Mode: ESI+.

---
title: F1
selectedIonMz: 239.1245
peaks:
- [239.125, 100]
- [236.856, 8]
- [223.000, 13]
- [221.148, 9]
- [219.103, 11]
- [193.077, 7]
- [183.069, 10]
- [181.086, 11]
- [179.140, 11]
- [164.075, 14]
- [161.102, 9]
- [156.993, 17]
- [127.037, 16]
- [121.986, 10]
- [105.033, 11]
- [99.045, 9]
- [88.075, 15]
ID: Best ion formula, uncertain: C13H19O4+. A better scan would help confirm this. It comes off at 255 s.

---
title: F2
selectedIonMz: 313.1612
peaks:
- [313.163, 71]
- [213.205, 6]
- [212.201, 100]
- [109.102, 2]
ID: Best ion formula, uncertain: C14H26NaO6+. This ion alone may not settle the call. Some main peaks are unassigned, so the spectrum may be mixed. It comes off at 239 s.

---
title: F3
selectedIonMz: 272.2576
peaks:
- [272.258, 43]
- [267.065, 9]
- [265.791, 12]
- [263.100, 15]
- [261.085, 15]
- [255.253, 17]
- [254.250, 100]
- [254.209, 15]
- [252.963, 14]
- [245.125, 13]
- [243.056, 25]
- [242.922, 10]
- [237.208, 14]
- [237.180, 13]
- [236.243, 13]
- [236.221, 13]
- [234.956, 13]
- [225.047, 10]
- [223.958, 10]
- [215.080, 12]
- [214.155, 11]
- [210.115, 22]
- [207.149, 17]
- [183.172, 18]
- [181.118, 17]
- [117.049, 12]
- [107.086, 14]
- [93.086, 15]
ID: Best ion formula, uncertain: C16H34NO2+. Some main peaks are unassigned, so the spectrum may be mixed. It comes off at 293 s.

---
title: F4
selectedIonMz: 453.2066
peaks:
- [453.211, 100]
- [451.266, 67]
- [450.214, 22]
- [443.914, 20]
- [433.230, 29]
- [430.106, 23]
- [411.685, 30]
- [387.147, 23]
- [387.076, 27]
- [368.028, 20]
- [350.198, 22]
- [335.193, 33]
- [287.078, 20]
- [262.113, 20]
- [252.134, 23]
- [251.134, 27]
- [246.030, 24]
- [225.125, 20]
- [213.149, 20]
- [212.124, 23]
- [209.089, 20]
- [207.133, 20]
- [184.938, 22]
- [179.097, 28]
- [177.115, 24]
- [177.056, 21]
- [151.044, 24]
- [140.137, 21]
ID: Best ion formula, uncertain: C21H34NaO9+. This ion alone may not settle the call. Some main peaks are unassigned, so the spectrum may be mixed. It comes off at 244 s.

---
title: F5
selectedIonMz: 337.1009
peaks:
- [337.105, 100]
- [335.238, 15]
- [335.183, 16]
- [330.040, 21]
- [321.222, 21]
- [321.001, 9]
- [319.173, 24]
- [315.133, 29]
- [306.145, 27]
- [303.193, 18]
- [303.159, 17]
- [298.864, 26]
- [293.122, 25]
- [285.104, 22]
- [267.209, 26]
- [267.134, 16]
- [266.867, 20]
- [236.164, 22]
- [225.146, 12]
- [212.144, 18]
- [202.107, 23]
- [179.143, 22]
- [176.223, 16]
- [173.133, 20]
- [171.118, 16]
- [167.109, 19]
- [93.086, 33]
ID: Best ion formula, uncertain: C18H18NaO5+. This ion alone may not settle the call. Some main peaks are unassigned, so the spectrum may be mixed. It comes off at 264 s.

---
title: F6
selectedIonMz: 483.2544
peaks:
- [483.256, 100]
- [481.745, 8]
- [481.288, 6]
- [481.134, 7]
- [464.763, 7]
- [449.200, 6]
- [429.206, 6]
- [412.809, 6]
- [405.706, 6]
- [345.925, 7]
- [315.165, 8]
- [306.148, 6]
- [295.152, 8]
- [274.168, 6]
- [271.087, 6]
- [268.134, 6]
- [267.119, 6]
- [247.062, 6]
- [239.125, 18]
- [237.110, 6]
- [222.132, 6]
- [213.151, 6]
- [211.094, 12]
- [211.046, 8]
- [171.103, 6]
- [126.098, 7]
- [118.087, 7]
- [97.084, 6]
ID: Best ion formula, uncertain: C23H40NaO9+. This ion alone may not settle the call. It comes off at 308 s.

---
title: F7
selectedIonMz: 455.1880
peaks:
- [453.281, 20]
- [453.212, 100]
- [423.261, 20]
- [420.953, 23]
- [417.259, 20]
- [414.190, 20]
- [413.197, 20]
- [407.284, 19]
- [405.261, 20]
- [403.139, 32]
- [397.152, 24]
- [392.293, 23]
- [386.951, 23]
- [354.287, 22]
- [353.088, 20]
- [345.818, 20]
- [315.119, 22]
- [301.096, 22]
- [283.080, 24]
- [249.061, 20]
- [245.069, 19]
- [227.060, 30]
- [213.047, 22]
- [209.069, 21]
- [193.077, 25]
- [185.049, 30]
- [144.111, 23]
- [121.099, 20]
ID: Ion formula C20H32NaO10+; adduct and structure open. This ion alone may not settle the call. Some main peaks are unassigned, so the spectrum may be mixed. It comes off at 245 s.

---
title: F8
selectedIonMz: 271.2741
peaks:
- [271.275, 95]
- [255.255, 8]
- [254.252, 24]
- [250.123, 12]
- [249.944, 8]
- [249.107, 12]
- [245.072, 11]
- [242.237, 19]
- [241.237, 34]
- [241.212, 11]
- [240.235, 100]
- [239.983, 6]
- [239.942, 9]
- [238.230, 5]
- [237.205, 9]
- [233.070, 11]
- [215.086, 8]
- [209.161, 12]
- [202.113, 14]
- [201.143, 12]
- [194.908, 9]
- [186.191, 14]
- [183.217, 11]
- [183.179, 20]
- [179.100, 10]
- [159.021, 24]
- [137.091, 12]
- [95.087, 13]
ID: Tentatively putrescine-C12:0, CCCCCCCCCCCC(=O)NCCCCN or a related isomer (C16H34N2O, [M+H]+). It comes off at 276 s.

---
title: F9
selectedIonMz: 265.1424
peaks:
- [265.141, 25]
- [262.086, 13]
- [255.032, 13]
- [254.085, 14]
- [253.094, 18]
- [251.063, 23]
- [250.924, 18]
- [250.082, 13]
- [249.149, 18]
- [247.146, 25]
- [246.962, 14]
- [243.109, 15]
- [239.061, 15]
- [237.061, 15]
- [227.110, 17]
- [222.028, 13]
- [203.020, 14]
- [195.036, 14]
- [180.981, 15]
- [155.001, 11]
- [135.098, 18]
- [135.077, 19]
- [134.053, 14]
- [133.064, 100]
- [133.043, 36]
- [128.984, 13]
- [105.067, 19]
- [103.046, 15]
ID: Best ion formula, uncertain: C15H21O4+. A better scan would help confirm this. Some main peaks are unassigned, so the spectrum may be mixed. It comes off at 295 s.

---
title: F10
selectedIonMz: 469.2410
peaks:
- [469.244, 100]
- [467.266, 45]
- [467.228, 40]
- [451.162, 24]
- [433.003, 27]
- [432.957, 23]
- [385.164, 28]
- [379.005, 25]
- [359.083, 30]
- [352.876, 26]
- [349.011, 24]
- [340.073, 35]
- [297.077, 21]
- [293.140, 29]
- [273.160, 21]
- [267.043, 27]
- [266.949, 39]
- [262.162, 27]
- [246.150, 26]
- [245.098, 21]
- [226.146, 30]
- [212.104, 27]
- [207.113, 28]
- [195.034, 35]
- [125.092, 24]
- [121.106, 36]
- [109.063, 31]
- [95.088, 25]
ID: Best ion formula, uncertain: C22H38NaO9+. This ion alone may not settle the call. Some main peaks are unassigned, so the spectrum may be mixed. It comes off at 271 s.

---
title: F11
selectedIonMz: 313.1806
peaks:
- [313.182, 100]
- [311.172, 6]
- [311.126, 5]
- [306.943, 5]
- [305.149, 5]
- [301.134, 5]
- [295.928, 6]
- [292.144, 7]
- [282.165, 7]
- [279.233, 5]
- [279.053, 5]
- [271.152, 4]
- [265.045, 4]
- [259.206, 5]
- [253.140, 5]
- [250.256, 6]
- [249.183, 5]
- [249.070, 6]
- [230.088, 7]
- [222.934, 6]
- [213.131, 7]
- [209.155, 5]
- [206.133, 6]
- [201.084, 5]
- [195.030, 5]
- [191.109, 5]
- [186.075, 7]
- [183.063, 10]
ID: Best ion formula, uncertain: C15H30NaO3S+. This ion alone may not settle the call. It comes off at 284 s.

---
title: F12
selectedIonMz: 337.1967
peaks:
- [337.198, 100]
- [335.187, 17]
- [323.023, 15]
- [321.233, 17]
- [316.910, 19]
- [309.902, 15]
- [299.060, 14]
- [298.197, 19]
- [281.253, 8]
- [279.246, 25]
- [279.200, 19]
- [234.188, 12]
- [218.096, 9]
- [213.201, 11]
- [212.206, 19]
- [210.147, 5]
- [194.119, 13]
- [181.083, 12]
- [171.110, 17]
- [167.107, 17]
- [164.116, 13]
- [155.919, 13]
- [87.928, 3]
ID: Best ion formula, uncertain: C15H25N6O3+. A better scan would help confirm this. It comes off at 240 s.

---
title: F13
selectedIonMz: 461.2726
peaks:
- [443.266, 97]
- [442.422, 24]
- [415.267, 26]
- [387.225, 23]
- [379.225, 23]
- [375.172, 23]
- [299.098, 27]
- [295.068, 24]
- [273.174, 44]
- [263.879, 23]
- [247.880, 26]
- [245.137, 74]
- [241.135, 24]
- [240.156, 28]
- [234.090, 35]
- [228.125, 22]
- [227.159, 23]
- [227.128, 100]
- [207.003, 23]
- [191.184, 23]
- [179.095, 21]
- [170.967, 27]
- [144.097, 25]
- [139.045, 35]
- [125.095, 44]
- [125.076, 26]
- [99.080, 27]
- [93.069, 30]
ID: Best ion formula, uncertain: C23H41O9+. A better scan would help confirm this. Some main peaks are unassigned, so the spectrum may be mixed. It comes off at 308 s.

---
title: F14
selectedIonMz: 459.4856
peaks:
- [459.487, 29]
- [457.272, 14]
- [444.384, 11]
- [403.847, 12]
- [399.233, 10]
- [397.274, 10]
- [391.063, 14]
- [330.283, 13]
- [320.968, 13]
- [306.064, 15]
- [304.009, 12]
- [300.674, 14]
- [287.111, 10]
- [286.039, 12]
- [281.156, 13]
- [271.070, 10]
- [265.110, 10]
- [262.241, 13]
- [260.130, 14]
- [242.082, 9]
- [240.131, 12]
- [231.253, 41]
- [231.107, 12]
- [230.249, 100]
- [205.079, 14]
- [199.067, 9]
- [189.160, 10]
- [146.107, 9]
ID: Best ion formula, uncertain: C28H63N2O2+. A better scan would help confirm this. Some main peaks are unassigned, so the spectrum may be mixed. It comes off at 298 s.

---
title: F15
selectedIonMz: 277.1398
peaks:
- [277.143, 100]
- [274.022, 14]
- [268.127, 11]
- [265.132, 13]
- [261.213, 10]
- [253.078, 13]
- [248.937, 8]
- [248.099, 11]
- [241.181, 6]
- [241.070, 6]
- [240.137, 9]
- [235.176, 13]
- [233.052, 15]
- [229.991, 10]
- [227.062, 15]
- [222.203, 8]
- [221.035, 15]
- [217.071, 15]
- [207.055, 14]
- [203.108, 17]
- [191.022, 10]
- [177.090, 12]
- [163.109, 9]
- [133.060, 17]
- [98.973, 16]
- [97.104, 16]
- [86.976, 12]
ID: Ion formula C14H22NaO4+; adduct and structure open. This ion alone may not settle the call. Some main peaks are unassigned, so the spectrum may be mixed. It comes off at 294 s.

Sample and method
Sample origin: Homo sapiens
MS platform: maXis
Material: skin swab, chest
Time: Week 7
Clinical group: healthy
Method: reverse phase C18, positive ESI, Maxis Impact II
Data set: Lululemon clothes study
